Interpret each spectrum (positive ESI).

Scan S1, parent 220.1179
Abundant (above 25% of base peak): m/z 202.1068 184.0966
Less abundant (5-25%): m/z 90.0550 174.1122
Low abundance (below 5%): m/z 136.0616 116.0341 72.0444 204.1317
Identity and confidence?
By mass alone: 174.1122 C8H16NO3+, 90.0550 C3H8NO2+. No confident formula. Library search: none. Observed at 2.3 min.

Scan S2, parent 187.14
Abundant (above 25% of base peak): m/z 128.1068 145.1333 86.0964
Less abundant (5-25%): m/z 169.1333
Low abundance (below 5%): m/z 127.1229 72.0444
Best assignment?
No confident formula. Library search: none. Observed at 2.4 min.

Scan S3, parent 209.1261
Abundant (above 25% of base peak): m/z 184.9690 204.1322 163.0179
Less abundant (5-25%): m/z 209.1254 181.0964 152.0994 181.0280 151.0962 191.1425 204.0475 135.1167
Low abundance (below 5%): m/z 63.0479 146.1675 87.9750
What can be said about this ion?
By mass alone: 151.0962 C6H15O4+. No confident formula. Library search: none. Observed at 2.4 min.

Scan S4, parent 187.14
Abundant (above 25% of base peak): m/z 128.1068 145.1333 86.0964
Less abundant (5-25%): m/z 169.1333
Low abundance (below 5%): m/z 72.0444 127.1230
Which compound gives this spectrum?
No confident formula. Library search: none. Observed at 2.5 min.

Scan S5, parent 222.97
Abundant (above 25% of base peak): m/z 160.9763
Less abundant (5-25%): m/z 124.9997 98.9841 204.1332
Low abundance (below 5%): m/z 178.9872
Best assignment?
Likely calcium adduct ion: CaC8H6NO2Cl+. Estimated probability 0.63. Observed at 2.6 min.

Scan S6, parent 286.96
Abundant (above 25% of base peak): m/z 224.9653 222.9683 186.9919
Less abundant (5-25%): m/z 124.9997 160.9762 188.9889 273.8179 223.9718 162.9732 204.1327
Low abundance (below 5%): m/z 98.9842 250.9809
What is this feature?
Reads as inorganic or metal-containing ion. Estimated probability 0.80. Observed at 2.6 min.

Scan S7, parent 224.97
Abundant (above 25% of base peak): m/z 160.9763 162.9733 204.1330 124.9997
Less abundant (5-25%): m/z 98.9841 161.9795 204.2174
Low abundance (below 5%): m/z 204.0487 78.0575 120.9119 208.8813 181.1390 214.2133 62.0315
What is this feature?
Reads as inorganic or metal-containing ion. Estimated probability 0.80. Observed at 2.6 min.

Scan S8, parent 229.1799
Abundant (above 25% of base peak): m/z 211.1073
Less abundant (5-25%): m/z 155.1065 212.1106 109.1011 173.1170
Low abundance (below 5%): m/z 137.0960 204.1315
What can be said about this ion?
By mass alone: 173.1170 C9H17O3+, 155.1065 C9H15O2+, 109.1011 C8H13+. No confident formula. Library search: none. Observed at 2.7 min.

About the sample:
Source given for the study: Bacteria
Mass spectrometer: LTQ Orbitrap
Study design: Spore-forming bacteria isolated from marine sediments were fermented and their ethyl acetate extracts profiled by LC-HRMS/MS. Molecular networking was used to compare secondary metabolite production between isolation locations and strains, with medium blanks as controls.
This injection: strain: isolate KP120; medium: ISP-2 broth with sea salt; material: fermentation extract (cells and resin, ethyl acetate); method: LTQ Orbitrap positive mode
Title: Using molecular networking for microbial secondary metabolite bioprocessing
